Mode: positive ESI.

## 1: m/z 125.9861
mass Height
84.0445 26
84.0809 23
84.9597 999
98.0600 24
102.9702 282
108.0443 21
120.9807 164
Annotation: Likely calcium adduct ion: CaC3H4NO2+. Retention 1.4 min.

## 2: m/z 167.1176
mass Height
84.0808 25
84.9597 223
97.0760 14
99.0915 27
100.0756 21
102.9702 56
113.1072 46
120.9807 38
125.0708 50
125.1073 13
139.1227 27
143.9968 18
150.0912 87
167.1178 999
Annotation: Tentative composition C9H15N2O+. Retention 1.7 min.

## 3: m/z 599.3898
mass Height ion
84.0808 344 C5H10N+
86.0601 120 C4H8NO+
86.0964 90 C5H12N+
123.1167 209 C9H15+
159.0651 184 C7H11O4+
166.1590 90 C11H20N+
171.0762 90 C7H11N2O3+
184.1695 776 C11H22NO+
202.1069 132 C9H16NO4+
216.1230 829 C10H18NO4+
285.1805 91 C14H25N2O4+
298.2007 362 C16H28NO4+
385.2690 95 C20H37N2O5+
599.3912 999 C31H55N2O9+ (precursor)
Annotation: Tentative composition C31H55N2O9+. Retention 1.9 min.

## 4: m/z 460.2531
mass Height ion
81.0699 75 C6H9+
84.0808 82 C5H10N+
99.0439 65 C5H7O2+
102.0912 83 C5H12NO+
115.0388 64 C5H7O3+
123.1166 240 C9H15+
145.0494 56 C6H9O4+
159.0650 251 C7H11O4+
176.0916 38
216.1229 999 C10H18NO4+
242.1383 46 C12H20NO4+
246.1333 138 C11H20NO5+
291.1423 39
460.2583 355 C22H38NO9+ (precursor)
Annotation: C22H38NO9+; most likely C22H37NO9 as [M+H]+. No structure assigned. Retention 2.1 min.

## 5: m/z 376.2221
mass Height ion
84.0808 52 C5H10N+
86.0601 30
86.0964 420 C5H12N+
110.0712 27
115.0865 28
116.0705 999 C5H10NO2+
120.0806 915 C8H10N+
129.1020 28
136.0755 22
218.1360 23
229.1547 30
233.1647 532 C14H21N2O+
261.1592 147 C15H21N2O2+
Annotation: Tentatively Leu-Phe-Pro, CC(C)CC(N)C(=O)NC(Cc1ccccc1)C(=O)N1CCCC1C(=O)O or a related isomer (C20H29N3O4, [M+H]+). Likely class: Carboxylic acids and derivatives. Retention 2.2 min.
Candidates for C20H29N3O4 [M+H]+, with the chance of each: Leu-Phe-Pro, CC(C)CC(N)C(=O)NC(Cc1ccccc1)C(=O)N1CCCC1C(=O)O: 25%; Ile-Phe-Pro, CCC(C)C(N)C(=O)NC(Cc1ccccc1)C(=O)N1CCCC1C(=O)O: 9%; Phe-Leu-Pro, CC(C)CC(NC(=O)C(N)Cc1ccccc1)C(=O)N1CCCC1C(=O)O: 4%; Phe-Ile-Pro, CCC(C)C(NC(=O)C(N)Cc1ccccc1)C(=O)N1CCCC1C(=O)O: 4%; something else: 58%

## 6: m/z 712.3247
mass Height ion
86.0600 134 C4H8NO+
86.0964 240 C5H12N+
129.1022 89 C6H13N2O+
136.0756 999 C8H10NO+
143.0815 74 C6H11N2O2+
155.0815 61 C7H11N2O2+
171.0762 209 C7H11N2O3+
205.0970 71 C11H13N2O2+
223.1073 124 C11H15N2O3+
429.2137 87
447.2244 69
457.2076 64
475.2194 76
532.2391 161 C25H34N5O8+
Annotation: C34H46N7O10+; most likely C34H45N7O10 as [M+H]+. No structure assigned. Retention 2.3 min.
Candidates for C34H45N7O10 [M+H]+, with the chance of each: CC(C)CC(NC(=O)C1CCC(=O)N1)C(=O)NC(CO)C(=O)NC(Cc1ccc(O)cc1)C(=O)NCC(=O)NC(Cc1ccc(O)cc1)C(N)=O (in silico): 11%; CCC(C)C(NC(=O)C1CCC(=O)N1)C(=O)NC(CO)C(=O)NC(Cc1ccc(O)cc1)C(=O)NCC(=O)NC(Cc1ccc(O)cc1)C(N)=O (in silico): 3%; something else: 86%

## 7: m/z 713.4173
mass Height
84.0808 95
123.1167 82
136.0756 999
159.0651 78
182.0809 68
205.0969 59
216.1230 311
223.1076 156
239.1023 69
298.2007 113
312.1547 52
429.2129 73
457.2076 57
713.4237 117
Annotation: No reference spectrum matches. Formula: undetermined. By mass alone: 136.0756 C8H10NO+, 123.1167 C9H15+, 84.0808 C5H10N+. Retention 2.4 min.

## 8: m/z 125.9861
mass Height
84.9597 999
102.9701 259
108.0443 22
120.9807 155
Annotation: Likely calcium adduct ion: CaC3H4NO2+. Retention 2.5 min.

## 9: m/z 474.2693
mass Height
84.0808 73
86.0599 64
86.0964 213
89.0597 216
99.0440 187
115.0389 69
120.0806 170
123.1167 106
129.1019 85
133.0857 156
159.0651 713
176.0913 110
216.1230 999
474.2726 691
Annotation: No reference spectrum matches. Formula: undetermined. By mass alone: 123.1167 C9H15+, 120.0806 C8H10N+, 115.0389 C5H7O3+, 99.0440 C5H7O2+, 89.0597 C4H9O2+, 86.0964 C5H12N+, 86.0599 C4H8NO+, 84.0808 C5H10N+. Retention 2.5 min.

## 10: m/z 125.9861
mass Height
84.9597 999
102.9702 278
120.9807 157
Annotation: Likely calcium adduct ion: CaC3H4NO2+. Retention 2.7 min.

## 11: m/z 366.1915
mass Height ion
81.0699 125 C6H9+
95.0854 232 C7H11+
120.0806 96 C8H10N+
123.0803 135 C8H11O+
134.0963 324 C9H12N+
141.0907 41 C8H13O2+
151.0752 94 C9H11O2+
151.0990 105 C9H13NO+•
152.1068 558 C9H14NO+
169.0857 124 C9H13O3+
188.1068 76 C12H14NO+
190.1224 230 C12H16NO+
348.1802 313 C19H26NO5+ loss of H2O
366.1907 999 C19H28NO6+ (precursor)
Annotation: C19H28NO6+; most likely C19H27NO6 as [M+H]+. No structure assigned. Retention 2.7 min.

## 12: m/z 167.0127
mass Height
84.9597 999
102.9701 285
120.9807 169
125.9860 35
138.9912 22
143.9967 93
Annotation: Reads as inorganic or metal-containing ion. Retention 2.9 min.

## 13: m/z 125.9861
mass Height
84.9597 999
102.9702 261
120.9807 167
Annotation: Likely calcium adduct ion: CaC3H4NO2+. Retention 2.9 min.

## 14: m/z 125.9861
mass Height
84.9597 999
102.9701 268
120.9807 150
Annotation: Likely calcium adduct ion: CaC3H4NO2+. Retention 3.0 min.

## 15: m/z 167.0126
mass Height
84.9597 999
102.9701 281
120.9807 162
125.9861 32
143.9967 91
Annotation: Reads as inorganic or metal-containing ion. Retention 3.1 min.

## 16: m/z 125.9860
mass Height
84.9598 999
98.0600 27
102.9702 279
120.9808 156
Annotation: Likely calcium adduct ion: CaC3H4NO2+. Retention 3.1 min.

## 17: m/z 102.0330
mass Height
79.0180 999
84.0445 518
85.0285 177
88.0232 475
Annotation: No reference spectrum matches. Formula: undetermined. By mass alone: 85.0285 C4H5O2+. Retention 3.2 min.

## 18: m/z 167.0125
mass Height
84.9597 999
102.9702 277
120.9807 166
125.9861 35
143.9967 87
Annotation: Reads as inorganic or metal-containing ion. Retention 3.2 min.

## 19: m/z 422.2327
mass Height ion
113.0597 175 C6H9O2+
120.0806 40 C8H10N+
135.0804 329 C9H11O+
164.1068 53 C10H14NO+
182.1175 183 C10H16NO2+
213.1020 121
214.1055 164
241.0975 93
241.1228 120 C16H17O2+
242.1005 150
346.1806 59 C23H24NO2+ loss of C3H8O2
377.1689 40
404.2220 61 C26H30NO3+ loss of H2O
422.2339 999 C26H32NO4+ (precursor)
Annotation: C26H32NO4+; most likely C26H31NO4 as [M+H]+. No structure assigned. A better scan would help confirm this. Retention 3.3 min.

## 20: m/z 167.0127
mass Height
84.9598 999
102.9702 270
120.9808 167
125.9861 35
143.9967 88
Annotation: Reads as inorganic or metal-containing ion. Retention 3.3 min.

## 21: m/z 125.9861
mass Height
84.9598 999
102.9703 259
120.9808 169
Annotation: Likely calcium adduct ion: CaC3H4NO2+. Retention 3.3 min.

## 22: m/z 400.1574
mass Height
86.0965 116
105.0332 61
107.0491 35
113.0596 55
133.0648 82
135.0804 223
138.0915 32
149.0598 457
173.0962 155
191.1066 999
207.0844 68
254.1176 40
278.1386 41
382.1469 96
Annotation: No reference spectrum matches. Candidate ion formulas, none certain: C22H26NO4S+, score 0.58; C18H26NO9+, score 0.41. If C22H26NO4S+: peaks explained: 382.1469 C22H24NO3S+, 278.1386 C15H20NO4+, 254.1176 C16H16NO2+, 207.0844 C12H15OS+, 191.1066 C12H15O2+, 173.0962 C12H13O+, 149.0598 C9H9O2+, 135.0804 C9H11O+, 133.0648 C9H9O+, 113.0596 C6H9O2+, 105.0332 C7H5O+, 86.0965 C5H12N+. Retention 3.4 min.

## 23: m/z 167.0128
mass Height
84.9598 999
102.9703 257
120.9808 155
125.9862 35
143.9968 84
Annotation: Reads as inorganic or metal-containing ion. Retention 3.4 min.

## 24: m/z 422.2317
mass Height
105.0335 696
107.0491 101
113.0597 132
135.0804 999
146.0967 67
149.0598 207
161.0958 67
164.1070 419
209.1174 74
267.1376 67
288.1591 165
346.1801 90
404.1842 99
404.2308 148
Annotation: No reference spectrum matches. Candidate ion formulas, none certain: C26H32NO4+, score 0.76. The first would be C26H31NO4 as [M+H]+. If C26H32NO4+: assigned ions: 346.1801 C23H24NO2+, 288.1591 C17H22NO3+, 267.1376 C18H19O2+, 209.1174 C12H17O3+, 164.1070 C10H14NO+, 161.0958 C11H13O+, 149.0598 C9H9O2+, 146.0967 C10H12N+, 135.0804 C9H11O+, 113.0597 C6H9O2+, 107.0491 C7H7O+, 105.0335 C7H5O+. Retention 3.4 min.

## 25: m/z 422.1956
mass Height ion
105.0335 520 C7H5O+
107.0491 104 C7H7O+
113.0596 131 C6H9O2+
120.0808 60 C8H10N+
135.0804 999 C9H11O+
149.0597 157 C9H9O2+
164.1070 293 C10H14NO+
209.1174 95 C12H17O3+
267.1375 159 C18H19O2+
288.1588 92 C17H22NO3+
346.1801 79 C23H24NO2+ loss of C2H4O3
404.1839 64 C25H26NO4+ loss of H2O
404.2307 104
422.1922 437 C25H28NO5+ (precursor)
Annotation: C25H28NO5+; most likely C25H27NO5 as [M+H]+. No structure assigned. A better scan would help confirm this. Retention 3.4 min.

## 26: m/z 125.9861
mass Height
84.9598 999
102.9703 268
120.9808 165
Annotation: Likely calcium adduct ion: CaC3H4NO2+. Retention 3.5 min.

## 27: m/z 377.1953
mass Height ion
91.0543 63 C7H7+
113.0597 384 C6H9O2+
114.0630 165
119.0491 913 C8H7O+
131.0492 90 C9H7O+
135.0803 98 C9H11O+
145.0647 27
149.0599 173 C9H9O2+
161.0961 999 C11H13O+
173.0960 105 C12H13O+
191.1065 201 C12H15O2+
192.1095 41
209.1174 192 C12H17O3+
Annotation: Tentatively Bisphenol A bis(2,3-dihydroxypropyl) ether, CC(C)(c1ccc(OCC(O)CO)cc1)c1ccc(OCC(O)CO)cc1 or a related isomer (C21H28O6, [M+H]+). Likely class: Benzene and substituted derivatives. Retention 3.5 min.
Candidates for C21H28O6 [M+H]+, with the chance of each: Bisphenol A bis(2,3-dihydroxypropyl) ether, CC(C)(c1ccc(OCC(O)CO)cc1)c1ccc(OCC(O)CO)cc1: 40%; CC(C)(c1ccccc1OCC(O)CO)c1ccccc1OCC(O)CO: 8%; CC(C)(c1ccc(OCCOCO)cc1)c1ccc(OCCOCO)cc1: 3%; CC(C)(c1ccc(O)c(CC(O)CO)c1)c1ccc(O)c(CC(O)CO)c1: 3%; something else: 46%

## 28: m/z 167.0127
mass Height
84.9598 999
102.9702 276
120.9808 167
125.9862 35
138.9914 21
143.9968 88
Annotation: Reads as inorganic or metal-containing ion. Retention 3.5 min.

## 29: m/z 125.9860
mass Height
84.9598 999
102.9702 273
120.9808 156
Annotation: Likely calcium adduct ion: CaC3H4NO2+. Retention 3.6 min.

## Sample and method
Species: Homo sapiens
Acquired on: Q Exactive
Extract: methanol-water (1:1)
Method: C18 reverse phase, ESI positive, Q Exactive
Clinical group: no disease reported
Material: tooth powder
Dataset: phase2 1000 teeth
